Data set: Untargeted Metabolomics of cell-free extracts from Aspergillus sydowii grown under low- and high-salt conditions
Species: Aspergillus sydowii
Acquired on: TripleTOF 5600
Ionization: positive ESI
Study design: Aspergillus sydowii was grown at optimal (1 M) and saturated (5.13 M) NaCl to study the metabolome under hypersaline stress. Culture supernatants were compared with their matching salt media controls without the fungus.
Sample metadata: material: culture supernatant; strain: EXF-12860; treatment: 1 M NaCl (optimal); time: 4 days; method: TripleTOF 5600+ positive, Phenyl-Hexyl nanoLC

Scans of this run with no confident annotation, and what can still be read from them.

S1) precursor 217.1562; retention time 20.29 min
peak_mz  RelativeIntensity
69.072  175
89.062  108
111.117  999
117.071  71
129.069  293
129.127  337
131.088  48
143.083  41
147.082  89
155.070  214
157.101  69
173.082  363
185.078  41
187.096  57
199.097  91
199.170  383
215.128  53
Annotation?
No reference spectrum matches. No confident formula. Fragments with one fitting formula: 111.117 C8H15+, 69.072 C5H9+.

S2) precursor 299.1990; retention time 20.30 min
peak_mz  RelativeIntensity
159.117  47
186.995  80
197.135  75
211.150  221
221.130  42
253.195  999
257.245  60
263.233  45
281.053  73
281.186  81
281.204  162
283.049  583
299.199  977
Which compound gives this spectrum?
Ion C20H27O2+, likely [M+H]+ of C20H26O2; structure open. This scan alone may not settle the call.
Peaks: 159.117: C12H15+ (loss of C8H12O2); 197.135: C15H17+ (loss of C5H10O2); 211.150: C16H19+ (loss of C4H8O2); 253.195: C19H25+ (loss of CH2O2); 299.199: C20H27O2+ (precursor)

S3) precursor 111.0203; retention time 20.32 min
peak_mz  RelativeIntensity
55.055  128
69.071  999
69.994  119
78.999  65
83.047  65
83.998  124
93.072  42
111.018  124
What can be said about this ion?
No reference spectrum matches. No confident formula.

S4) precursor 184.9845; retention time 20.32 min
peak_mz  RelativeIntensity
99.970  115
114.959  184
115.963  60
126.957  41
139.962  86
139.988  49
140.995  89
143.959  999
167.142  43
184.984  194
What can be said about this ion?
Likely inorganic or metal-containing ion.

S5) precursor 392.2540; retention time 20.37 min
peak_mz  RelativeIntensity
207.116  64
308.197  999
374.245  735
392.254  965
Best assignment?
Ion C21H34N3O4+, likely [M+H]+ of C21H33N3O4; structure open. Class: Benzene and substituted derivatives. This scan alone may not settle the call.
Peaks: 207.116: C16H15+ (loss of C5H19N3O4); 308.197: C16H26N3O3+ (loss of C5H8O); 374.245: C21H32N3O3+ (loss of H2O); 392.254: C21H34N3O4+ (precursor)
Ranked candidates for C21H33N3O4 [M+H]+: CC(C)(C)C(=O)Nc1cc(NC(=O)C(C)(C)C)c(O)c(NC(=O)C(C)(C)C)c1 (in silico) 0.04; CC(C)CC(=O)Nc1cc(NC(=O)CC(C)C)c(O)c(NC(=O)CC(C)C)c1 (in silico) 0.03; CCCCC(=O)Nc1cc(NC(=O)CCCC)c(O)c(NC(=O)CCCC)c1 (in silico) 0.03; none of these 0.90

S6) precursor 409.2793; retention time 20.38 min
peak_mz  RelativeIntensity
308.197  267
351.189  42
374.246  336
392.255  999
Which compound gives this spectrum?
Ion formula probably C21H37N4O4+.
Peaks: 308.197: C16H26N3O3+ (loss of C5H11NO); 374.246: C21H32N3O3+ (loss of H2O + NH3); 392.255: C21H34N3O4+ (loss of NH3)
Ranked candidates for C21H33N3O4 [M+NH4]+: CC(C)(C)C(=O)Nc1cc(NC(=O)C(C)(C)C)c(O)c(NC(=O)C(C)(C)C)c1 (in silico) 0.17; none of these 0.83

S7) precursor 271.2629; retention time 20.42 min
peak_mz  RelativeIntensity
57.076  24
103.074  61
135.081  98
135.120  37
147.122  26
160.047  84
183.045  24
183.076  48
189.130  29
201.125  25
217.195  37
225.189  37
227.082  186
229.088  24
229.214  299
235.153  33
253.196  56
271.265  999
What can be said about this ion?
Ion formula probably C17H35O2+.

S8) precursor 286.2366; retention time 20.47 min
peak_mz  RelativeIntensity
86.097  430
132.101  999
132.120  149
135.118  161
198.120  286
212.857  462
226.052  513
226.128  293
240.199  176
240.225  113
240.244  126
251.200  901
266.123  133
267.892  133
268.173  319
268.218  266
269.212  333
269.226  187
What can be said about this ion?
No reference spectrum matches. No confident formula. Precursor loses NH3 to 269.212, H2O + NH3 to 251.200. Fragments with one fitting formula: 86.097 C5H12N+. Often a marker: 86.097 (leucine or isoleucine immonium); isomers are possible.

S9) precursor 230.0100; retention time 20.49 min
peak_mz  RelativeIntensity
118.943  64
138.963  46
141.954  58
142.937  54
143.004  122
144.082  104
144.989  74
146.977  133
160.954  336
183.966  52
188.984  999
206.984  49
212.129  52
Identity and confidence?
Likely inorganic or metal-containing ion.

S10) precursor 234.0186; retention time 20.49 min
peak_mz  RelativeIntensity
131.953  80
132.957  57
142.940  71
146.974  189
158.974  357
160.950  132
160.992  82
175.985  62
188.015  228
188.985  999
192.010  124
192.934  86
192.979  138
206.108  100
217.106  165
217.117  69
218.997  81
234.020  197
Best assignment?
Likely inorganic or metal-containing ion.

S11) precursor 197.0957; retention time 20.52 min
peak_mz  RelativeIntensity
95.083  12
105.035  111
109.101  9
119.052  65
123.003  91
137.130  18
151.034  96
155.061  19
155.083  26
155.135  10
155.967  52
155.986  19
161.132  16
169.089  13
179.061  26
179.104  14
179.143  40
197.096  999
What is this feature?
Ion C14H13O+, likely [M+H]+ of C14H12O; structure open.

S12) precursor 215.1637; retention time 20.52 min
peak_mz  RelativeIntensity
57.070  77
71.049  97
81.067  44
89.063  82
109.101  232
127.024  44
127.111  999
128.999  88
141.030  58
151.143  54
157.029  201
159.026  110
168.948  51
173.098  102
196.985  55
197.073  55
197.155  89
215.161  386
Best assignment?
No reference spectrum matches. Tentative formulas, best first: C12H23O3+ 0.63. The first would be C12H22O3 as [M+H]+. Assuming C12H23O3+: main product ions: 197.155 C12H21O2+, 127.111 C8H15O+, 109.101 C8H13+, 71.049 C4H7O+, 57.070 C4H9+.

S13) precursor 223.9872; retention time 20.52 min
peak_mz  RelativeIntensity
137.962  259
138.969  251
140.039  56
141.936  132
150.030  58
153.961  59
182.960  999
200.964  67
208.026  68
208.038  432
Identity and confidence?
Likely inorganic or metal-containing ion. This scan alone may not settle the call.

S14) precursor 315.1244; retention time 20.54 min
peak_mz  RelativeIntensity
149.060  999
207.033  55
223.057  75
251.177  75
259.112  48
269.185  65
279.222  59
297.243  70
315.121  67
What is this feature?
Likely Diethylene glycol dibenzoate, O=C(OCCOCCOC(=O)c1ccccc1)c1ccccc1 (C18H18O5, [M+H]+). This scan alone may not settle the call.
Peaks: 149.060: C9H9O2+ (loss of C9H10O3); 315.121: C18H19O5+ (precursor)
Ranked candidates for C18H18O5 [M+H]+: Diethylene glycol dibenzoate, O=C(OCCOCCOC(=O)c1ccccc1)c1ccccc1 0.77; none of these 0.23

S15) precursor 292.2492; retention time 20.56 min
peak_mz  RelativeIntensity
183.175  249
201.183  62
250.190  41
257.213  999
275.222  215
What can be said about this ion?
Likely the lipid MG 12:0 (C15H30O4, [M+NH4]+).
Peaks: 183.175: C12H23O+ (loss of C3H11NO3); 257.213: C15H29O3+ (loss of H2O + NH3); 275.222: C15H31O4+ (loss of NH3)
